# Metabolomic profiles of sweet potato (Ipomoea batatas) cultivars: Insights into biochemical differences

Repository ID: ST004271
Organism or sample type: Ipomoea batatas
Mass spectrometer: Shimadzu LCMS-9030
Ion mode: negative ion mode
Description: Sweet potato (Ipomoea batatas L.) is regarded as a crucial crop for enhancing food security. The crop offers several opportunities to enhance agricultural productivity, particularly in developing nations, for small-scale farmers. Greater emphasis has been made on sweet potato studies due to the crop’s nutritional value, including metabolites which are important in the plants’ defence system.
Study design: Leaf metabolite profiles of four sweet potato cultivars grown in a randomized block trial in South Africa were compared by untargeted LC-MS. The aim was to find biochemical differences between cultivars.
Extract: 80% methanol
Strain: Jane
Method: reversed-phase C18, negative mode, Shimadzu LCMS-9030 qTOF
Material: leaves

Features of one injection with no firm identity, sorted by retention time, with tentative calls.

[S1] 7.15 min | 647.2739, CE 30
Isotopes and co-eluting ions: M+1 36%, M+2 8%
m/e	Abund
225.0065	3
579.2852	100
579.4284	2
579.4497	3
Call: A weak lead: SQMG 18:2, C27H48O11S, [M-H+HCOONa]-. Another ion of the same compound would help confirm this. Confidence 0.68.

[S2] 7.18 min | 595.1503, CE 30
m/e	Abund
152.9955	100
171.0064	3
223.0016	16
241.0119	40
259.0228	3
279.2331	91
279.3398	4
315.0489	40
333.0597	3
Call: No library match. Ranked ion formulas (unconfirmed): C27H33O11P2- (score 0.23, explains 92%). The spectrum may be mixed.

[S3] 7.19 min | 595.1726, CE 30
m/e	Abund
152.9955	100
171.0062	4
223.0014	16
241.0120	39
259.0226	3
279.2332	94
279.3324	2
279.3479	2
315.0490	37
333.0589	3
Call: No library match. Ranked ion formulas (unconfirmed): C24H37O13P2- (score 0.49, explains 94%). The spectrum may be mixed.
